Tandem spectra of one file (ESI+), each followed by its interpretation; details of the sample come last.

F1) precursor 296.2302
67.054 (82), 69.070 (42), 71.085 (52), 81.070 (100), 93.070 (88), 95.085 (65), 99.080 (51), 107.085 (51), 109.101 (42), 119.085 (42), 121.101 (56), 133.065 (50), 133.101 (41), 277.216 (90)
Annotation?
Fragments with one fitting formula: 99.080 C6H11O+, 95.085 C7H11+, 93.070 C7H9+, 81.070 C6H9+, 71.085 C5H11+, 69.070 C5H9+, 67.054 C5H7+. No confident formula. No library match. It comes off at 5.5 min.

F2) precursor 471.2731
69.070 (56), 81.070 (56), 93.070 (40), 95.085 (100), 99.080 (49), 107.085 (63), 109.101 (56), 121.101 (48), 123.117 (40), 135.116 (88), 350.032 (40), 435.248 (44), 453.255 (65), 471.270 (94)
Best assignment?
Fragments with one fitting formula: 135.116 C10H15+, 123.117 C9H15+, 109.101 C8H13+, 107.085 C8H11+, 99.080 C6H11O+, 95.085 C7H11+, 93.070 C7H9+, 81.070 C6H9+, 69.070 C5H9+. No confident formula. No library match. It comes off at 5.5 min.

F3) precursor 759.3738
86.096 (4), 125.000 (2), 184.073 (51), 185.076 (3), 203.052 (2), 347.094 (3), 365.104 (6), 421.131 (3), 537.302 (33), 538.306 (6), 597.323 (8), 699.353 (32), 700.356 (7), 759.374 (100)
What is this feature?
Precursor loses C2H4O2 to 699.353, C6H10O5 to 597.323. Fragments with one fitting formula: 86.096 C5H12N+. No confident formula. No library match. It comes off at 5.5 min.

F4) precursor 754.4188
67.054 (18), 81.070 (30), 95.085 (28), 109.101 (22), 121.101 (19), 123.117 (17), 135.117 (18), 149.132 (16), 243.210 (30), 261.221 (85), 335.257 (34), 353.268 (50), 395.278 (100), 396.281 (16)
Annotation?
Fragments with one fitting formula: 149.132 C11H17+, 135.117 C10H15+, 123.117 C9H15+, 109.101 C8H13+, 95.085 C7H11+, 81.070 C6H9+, 67.054 C5H7+. Formula candidates: C35H64NO16+, score 0.23. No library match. It comes off at 5.5 min.

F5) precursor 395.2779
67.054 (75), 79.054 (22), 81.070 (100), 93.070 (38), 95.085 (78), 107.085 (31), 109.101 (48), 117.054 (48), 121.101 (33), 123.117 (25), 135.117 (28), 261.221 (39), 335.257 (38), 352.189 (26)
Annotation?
Likely formula C23H38O5 ([M+H]+, ion C23H39O5+). It comes off at 5.5 min.
Peak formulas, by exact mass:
m/z 67.054 C5H7+
m/z 79.054 C6H7+
m/z 81.070 C6H9+
m/z 93.070 C7H9+
m/z 95.085 C7H11+
m/z 107.085 C8H11+
m/z 109.101 C8H13+
m/z 117.054 C5H9O3+
m/z 123.117 C9H15+
m/z 135.117 C10H15+
m/z 261.221 C18H29O+
m/z 335.257 C21H35O3+ loss of C2H4O2

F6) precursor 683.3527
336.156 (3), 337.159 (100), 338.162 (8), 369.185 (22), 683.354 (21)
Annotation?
Formula candidates: C37H51N2O10+, score 0.22. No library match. It comes off at 5.5 min.

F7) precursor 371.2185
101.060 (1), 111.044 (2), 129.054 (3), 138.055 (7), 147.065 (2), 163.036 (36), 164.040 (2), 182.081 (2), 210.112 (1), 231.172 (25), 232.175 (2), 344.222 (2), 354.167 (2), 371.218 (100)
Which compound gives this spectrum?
Likely formula C21H32O4 ([M+Na]+, ion C21H32NaO4+). It comes off at 5.5 min.
Candidates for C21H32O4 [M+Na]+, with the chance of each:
ACTG toxin B, CC(C)=CCC=C(C)C1CCC(C)(O)C1CC1=C(O)CCC(O)C1=O: 6%
CC(C)=CCCC(C)C1(O)CCC2(C)OC3=C(CC21)C(=O)C(O)CC3: 6%
Tricycloalternarene I, CC(C)=CCCC(C)(O)C1CCC2(C)OC3=C(CC12)C(=O)C(O)CC3: 4%
not listed: 84%
Peak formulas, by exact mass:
m/z 111.044 C6H7O2+
m/z 129.054 C6H9O3+
m/z 147.065 C6H11O4+
m/z 163.036 C7H8NaO3+
m/z 231.172 C14H24NaO+
m/z 371.218 precursor

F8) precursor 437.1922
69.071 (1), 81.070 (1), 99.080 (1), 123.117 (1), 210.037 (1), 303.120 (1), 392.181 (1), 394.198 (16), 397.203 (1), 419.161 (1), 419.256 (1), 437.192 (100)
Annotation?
Ion formula probably C24H30NaO6+. It comes off at 5.5 min.

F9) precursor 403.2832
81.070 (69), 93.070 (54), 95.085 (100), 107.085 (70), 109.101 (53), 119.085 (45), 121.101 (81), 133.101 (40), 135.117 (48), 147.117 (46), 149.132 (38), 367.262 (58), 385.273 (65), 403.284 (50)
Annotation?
[M+H]+ of C25H38O4; best candidate, uncertain: terpestacin, CC1=CCC2(C)C(=O)C(O)=C(C(C)CO)C2CC=C(C)C(O)CCC(C)=CCC1. It comes off at 5.6 min.
Candidates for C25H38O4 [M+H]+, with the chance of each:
terpestacin, CC1=CCC2(C)C(=O)C(O)=C(C(C)CO)C2CC=C(C)C(O)CCC(C)=CCC1: 51%
not listed: 49%
Peak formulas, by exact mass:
m/z 81.070 C6H9+
m/z 93.070 C7H9+
m/z 95.085 C7H11+
m/z 107.085 C8H11+
m/z 109.101 C8H13+
m/z 119.085 C9H11+
m/z 133.101 C10H13+
m/z 135.117 C10H15+
m/z 147.117 C11H15+
m/z 149.132 C11H17+
m/z 367.262 C25H35O2+ loss of 2 H2O
m/z 385.273 C25H37O3+ loss of H2O
m/z 403.284 precursor

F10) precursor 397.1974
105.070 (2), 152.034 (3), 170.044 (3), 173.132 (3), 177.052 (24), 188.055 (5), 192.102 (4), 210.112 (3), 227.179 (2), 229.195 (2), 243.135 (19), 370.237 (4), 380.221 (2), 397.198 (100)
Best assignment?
Likely formula C22H30O5 ([M+Na]+, ion C22H30NaO5+). It comes off at 5.6 min.
Peak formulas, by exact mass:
m/z 105.070 C8H9+
m/z 173.132 C13H17+
m/z 177.052 C8H10NaO3+
m/z 227.179 C17H23+
m/z 229.195 C17H25+
m/z 243.135 C14H20NaO2+
m/z 397.198 precursor

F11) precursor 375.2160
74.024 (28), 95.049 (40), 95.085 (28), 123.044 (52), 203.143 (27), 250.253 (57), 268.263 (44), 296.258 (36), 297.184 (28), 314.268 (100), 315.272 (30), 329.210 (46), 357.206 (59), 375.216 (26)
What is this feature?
Likely formula C22H30O5 ([M+H]+, ion C22H31O5+). It comes off at 5.6 min.
Peak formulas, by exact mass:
m/z 95.049 C6H7O+
m/z 95.085 C7H11+
m/z 123.044 C7H7O2+
m/z 203.143 C14H19O+
m/z 297.184 C20H25O2+ loss of C2H6O3
m/z 329.210 C21H29O3+ loss of CH2O2
m/z 357.206 C22H29O4+ loss of H2O
m/z 375.216 precursor

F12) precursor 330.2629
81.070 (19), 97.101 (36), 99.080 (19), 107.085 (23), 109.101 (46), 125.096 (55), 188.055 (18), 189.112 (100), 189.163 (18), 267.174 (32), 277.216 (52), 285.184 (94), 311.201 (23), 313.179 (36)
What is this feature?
Likely formula C18H32O4 ([M+NH4]+, ion C18H36NO4+). It comes off at 5.6 min.
Peak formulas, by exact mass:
m/z 81.070 C6H9+
m/z 97.101 C7H13+
m/z 99.080 C6H11O+
m/z 107.085 C8H11+
m/z 109.101 C8H13+
m/z 125.096 C8H13O+
m/z 189.112 C9H17O4+
m/z 277.216 C18H29O2+ loss of 2 H2O + NH3

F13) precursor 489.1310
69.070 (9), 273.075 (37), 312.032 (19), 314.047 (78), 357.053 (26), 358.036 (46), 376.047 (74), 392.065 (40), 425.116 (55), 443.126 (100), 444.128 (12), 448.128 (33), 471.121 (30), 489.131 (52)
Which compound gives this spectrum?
Likely iron adduct ion: FeC16H35NO10S+. It comes off at 5.6 min.

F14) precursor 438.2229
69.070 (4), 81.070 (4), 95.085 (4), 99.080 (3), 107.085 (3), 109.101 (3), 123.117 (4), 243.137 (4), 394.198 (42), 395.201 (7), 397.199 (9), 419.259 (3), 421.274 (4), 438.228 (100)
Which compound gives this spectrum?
Fragments with one fitting formula: 123.117 C9H15+, 109.101 C8H13+, 107.085 C8H11+, 99.080 C6H11O+, 95.085 C7H11+, 81.070 C6H9+, 69.070 C5H9+. Formula candidates: C21H32N3O7+, score 0.17. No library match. It comes off at 5.6 min.

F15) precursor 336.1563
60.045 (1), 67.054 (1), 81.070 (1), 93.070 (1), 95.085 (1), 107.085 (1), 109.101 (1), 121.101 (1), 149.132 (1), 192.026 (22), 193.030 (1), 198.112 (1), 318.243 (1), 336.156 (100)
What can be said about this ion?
Composition C19H23NNaO3+; not identified further. Another ion of the same compound would help confirm this. It comes off at 5.6 min.

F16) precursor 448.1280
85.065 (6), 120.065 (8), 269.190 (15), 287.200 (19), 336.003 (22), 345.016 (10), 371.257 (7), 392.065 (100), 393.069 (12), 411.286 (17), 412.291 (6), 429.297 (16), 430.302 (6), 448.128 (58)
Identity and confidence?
Precursor loses C4H8 to 392.065. Fragments with one fitting formula: 120.065 C4H10NO3+, 85.065 C5H9O+. Formula candidates: C18H28NO8P2+, score 0.19. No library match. It comes off at 5.6 min.

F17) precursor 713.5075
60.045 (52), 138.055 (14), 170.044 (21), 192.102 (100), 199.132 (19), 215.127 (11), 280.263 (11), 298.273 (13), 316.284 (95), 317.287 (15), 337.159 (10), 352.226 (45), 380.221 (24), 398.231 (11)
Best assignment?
Fragments with one fitting formula: 170.044 C7H8NO4+, 138.055 C7H8NO2+, 60.045 C2H6NO+. Formula candidates: C42H69N2O7+, score 0.14. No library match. It comes off at 5.6 min.

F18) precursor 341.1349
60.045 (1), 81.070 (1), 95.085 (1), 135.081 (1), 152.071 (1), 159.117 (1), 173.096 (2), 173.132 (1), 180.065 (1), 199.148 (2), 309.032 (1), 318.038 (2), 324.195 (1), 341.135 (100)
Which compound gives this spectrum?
Ion formula probably C18H22NaO5+. This spectrum alone may not be enough to confirm it. It comes off at 5.6 min.
Peak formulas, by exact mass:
m/z 81.070 C6H9+
m/z 95.085 C7H11+
m/z 135.081 C9H11O+
m/z 159.117 C12H15+
m/z 173.096 C12H13O+
m/z 173.132 C13H17+
m/z 199.148 C15H19+
m/z 341.135 precursor

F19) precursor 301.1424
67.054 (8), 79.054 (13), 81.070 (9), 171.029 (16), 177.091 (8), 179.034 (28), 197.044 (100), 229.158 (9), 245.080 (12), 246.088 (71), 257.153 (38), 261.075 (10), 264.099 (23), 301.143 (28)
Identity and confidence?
Ion formula probably C18H21O4+. It comes off at 5.6 min.
Peak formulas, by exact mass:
m/z 67.054 C5H7+
m/z 79.054 C6H7+
m/z 81.070 C6H9+
m/z 177.091 C11H13O2+
m/z 179.034 C9H7O4+
m/z 229.158 C16H21O+ loss of C2O3
m/z 245.080 C14H13O4+ loss of C4H8
m/z 246.088 C14H14O4+•
m/z 257.153 C17H21O2+ loss of CO2
m/z 301.143 precursor

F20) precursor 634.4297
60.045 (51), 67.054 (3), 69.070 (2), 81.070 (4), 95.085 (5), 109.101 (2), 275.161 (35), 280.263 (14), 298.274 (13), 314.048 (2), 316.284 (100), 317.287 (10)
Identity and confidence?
Ion formula probably C36H60NO8+. Another ion of the same compound would help confirm this. It comes off at 5.7 min.
Peak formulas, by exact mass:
m/z 60.045 C2H6NO+
m/z 81.070 C6H9+
m/z 95.085 C7H11+
m/z 280.263 C18H34NO+
m/z 298.274 C18H36NO2+
m/z 316.284 C18H38NO3+

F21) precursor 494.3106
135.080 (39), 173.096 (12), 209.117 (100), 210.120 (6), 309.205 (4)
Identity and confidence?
[M+NH4]+ of C27H40O7, probably CCCCOCCOCC(O)COc1ccc(C(C)(C)c2ccc(OCC(O)CO)cc2)cc1. It comes off at 5.7 min.
Candidates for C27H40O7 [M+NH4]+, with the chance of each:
CCCCOCCOCC(O)COc1ccc(C(C)(C)c2ccc(OCC(O)CO)cc2)cc1: 78%
not listed: 22%
Peak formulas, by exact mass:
m/z 135.080 C9H11O+
m/z 173.096 C12H13O+
m/z 209.117 C12H17O3+

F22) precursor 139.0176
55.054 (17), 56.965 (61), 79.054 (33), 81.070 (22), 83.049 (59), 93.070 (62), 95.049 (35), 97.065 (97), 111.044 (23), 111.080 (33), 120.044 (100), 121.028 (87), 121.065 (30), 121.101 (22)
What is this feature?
Likely calcium adduct ion: CaC4H7N2O+. A better scan would help confirm this. It comes off at 5.7 min.

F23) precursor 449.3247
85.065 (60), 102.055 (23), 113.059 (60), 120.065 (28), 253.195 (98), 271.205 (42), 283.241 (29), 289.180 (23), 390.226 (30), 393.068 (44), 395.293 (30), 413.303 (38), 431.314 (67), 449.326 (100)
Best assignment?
Ion formula probably C27H45O5+. It comes off at 5.7 min.
Peak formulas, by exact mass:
m/z 85.065 C5H9O+
m/z 113.059 C6H9O2+
m/z 271.205 C19H27O+
m/z 283.241 C21H31+
m/z 289.180 C18H25O3+
m/z 395.293 C27H39O2+ loss of 3 H2O
m/z 413.303 C27H41O3+ loss of 2 H2O
m/z 431.314 C27H43O4+ loss of H2O
m/z 449.326 precursor

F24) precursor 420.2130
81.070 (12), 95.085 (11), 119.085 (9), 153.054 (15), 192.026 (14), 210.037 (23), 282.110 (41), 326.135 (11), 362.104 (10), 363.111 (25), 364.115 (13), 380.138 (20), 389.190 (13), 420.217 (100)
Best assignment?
Fragments with one fitting formula: 153.054 C8H9O3+, 119.085 C9H11+, 95.085 C7H11+, 81.070 C6H9+. No confident formula. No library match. It comes off at 5.7 min.

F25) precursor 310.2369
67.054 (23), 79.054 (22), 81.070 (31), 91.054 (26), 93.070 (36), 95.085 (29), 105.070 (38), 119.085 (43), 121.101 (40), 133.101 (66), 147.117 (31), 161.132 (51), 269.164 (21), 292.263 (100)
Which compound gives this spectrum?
Composition C18H32NO3+; not identified further. It comes off at 5.7 min.
Peak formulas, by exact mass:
m/z 67.054 C5H7+
m/z 79.054 C6H7+
m/z 81.070 C6H9+
m/z 91.054 C7H7+
m/z 93.070 C7H9+
m/z 95.085 C7H11+
m/z 105.070 C8H9+
m/z 119.085 C9H11+
m/z 133.101 C10H13+
m/z 147.117 C11H15+
m/z 161.132 C12H17+

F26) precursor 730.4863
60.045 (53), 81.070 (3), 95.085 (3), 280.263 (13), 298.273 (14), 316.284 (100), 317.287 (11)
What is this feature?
Formula candidates: C42H68NO9+, score 0.55. The first would be C42H67NO9 as [M+H]+. Under C42H68NO9+: main product ions: 316.284 C18H38NO3+, 298.273 C18H36NO2+, 280.263 C18H34NO+, 60.045 C2H6NO+. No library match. It comes off at 5.7 min.

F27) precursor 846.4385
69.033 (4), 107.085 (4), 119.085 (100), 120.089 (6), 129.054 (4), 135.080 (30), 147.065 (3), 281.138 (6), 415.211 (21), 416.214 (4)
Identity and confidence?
Ion formula probably C48H64NO12+. Another ion of the same compound would help confirm this. It comes off at 5.8 min.
Peak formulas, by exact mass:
m/z 119.085 C9H11+
m/z 135.080 C9H11O+
m/z 281.138 C15H21O5+
m/z 415.211 C24H31O6+

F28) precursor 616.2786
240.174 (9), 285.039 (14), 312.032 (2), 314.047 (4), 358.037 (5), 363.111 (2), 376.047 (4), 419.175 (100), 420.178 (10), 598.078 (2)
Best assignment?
No confident formula. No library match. It comes off at 5.8 min.

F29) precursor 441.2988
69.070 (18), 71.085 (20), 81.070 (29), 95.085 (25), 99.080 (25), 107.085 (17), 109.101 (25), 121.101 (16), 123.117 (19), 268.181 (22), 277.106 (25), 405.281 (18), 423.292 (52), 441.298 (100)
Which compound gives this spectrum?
Composition C28H41O4+; not identified further. It comes off at 5.8 min.
Peak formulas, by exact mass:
m/z 69.070 C5H9+
m/z 71.085 C5H11+
m/z 81.070 C6H9+
m/z 95.085 C7H11+
m/z 99.080 C6H11O+
m/z 107.085 C8H11+
m/z 109.101 C8H13+
m/z 123.117 C9H15+
m/z 268.181 C19H24O+•
m/z 441.298 precursor

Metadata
Source: Alternaria
Instrument: Q Exactive
Preparation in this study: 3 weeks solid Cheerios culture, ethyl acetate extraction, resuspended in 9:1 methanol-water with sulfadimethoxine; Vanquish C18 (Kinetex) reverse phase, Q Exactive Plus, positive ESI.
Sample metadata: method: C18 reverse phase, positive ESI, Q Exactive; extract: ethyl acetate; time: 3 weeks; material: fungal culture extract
Dataset: Chemical and Genetic Fungal Diversity
Keywords: LCMS, ALTERNARIA
MassIVE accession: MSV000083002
